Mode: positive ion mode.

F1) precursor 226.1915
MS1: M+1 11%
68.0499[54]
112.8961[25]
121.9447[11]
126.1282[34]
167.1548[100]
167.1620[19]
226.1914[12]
Candidate ion formulas, none certain: C12H24N3O+ 0.69. If right, neutral C12H23N3O, [M+H]+. Retention time: 1258 s. CE 35.

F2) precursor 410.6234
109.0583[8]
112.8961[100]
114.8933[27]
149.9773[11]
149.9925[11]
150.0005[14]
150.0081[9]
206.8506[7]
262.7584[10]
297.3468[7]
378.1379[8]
Reads as inorganic or metal-containing ion. A better scan would help confirm this. Estimated probability 0.78. Retention time: 1258 s. CE 35.

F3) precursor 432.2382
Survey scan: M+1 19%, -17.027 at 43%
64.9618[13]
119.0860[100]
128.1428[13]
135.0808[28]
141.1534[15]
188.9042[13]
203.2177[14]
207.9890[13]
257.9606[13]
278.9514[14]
Best ion formula, uncertain: C24H34NO6+. Estimated probability 0.52. Retention time: 1258 s. CE 35.

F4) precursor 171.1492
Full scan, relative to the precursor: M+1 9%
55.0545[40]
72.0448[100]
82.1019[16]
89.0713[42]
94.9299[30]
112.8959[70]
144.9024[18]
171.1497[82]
Tentatively 3-Cyclohexyl-1,1-dimethylurea, CN(C)C(=O)NC1CCCCC1 (C9H18N2O, [M+H]+). Estimated probability 0.59. Retention time: 1259 s. CE 35.
Candidates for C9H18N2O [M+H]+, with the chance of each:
  3-Cyclohexyl-1,1-dimethylurea, CN(C)C(=O)NC1CCCCC1, p=59%
  N,N,4,4,6-pentamethyl-5,6-dihydro-1,3-oxazin-2-amine, CC1CC(C)(C)N=C(N(C)C)O1, p=5%
  none of these, p=36%

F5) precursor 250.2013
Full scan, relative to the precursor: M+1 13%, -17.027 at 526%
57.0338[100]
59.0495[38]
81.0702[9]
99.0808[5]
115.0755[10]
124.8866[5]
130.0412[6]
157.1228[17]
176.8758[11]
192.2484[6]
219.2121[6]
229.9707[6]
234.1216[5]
Best ion formula, uncertain: C12H28NO4+. Estimated probability 0.67. Retention time: 1259 s. CE 35.
Candidates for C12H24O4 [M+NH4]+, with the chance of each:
  C=CCOCC(C)OCC(C)OCC(C)O, p=31%
  2-[2-(2-prop-2-enoxypropoxy)propoxy]propan-1-ol, C=CCOC(C)COC(C)COC(C)CO, p=5%
  none of these, p=64%

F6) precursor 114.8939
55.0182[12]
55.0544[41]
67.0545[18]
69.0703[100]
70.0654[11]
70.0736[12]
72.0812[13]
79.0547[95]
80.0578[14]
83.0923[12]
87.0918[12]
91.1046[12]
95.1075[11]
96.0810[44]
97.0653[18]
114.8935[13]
Unassigned. Retention time: 1259 s. CE 35.

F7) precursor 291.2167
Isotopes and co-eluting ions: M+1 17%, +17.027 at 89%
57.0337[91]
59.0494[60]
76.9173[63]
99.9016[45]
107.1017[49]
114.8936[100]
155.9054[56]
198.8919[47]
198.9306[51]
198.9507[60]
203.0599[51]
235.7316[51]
Best ion formula, uncertain: C15H31O5+. A better scan would help confirm this. Much of the strong signal is not assigned to this ion. Retention time: 1259 s. CE 35.

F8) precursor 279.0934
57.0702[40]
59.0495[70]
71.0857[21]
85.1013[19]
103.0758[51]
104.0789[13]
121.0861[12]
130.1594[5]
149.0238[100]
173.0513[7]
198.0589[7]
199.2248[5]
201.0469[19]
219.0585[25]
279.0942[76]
Best ion formula, uncertain: C18H16OP+. The spectrum may be mixed. Retention time: 1260 s. CE 35.

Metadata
Species: Vibrio cholerae
MS platform: Thermo Fusion Orbitrap
Study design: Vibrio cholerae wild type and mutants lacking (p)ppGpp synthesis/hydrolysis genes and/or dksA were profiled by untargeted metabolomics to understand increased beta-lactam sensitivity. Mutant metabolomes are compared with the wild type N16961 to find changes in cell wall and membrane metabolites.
This injection: material: bacterial cells; strain: N16961 background; method: hilic pos
Study: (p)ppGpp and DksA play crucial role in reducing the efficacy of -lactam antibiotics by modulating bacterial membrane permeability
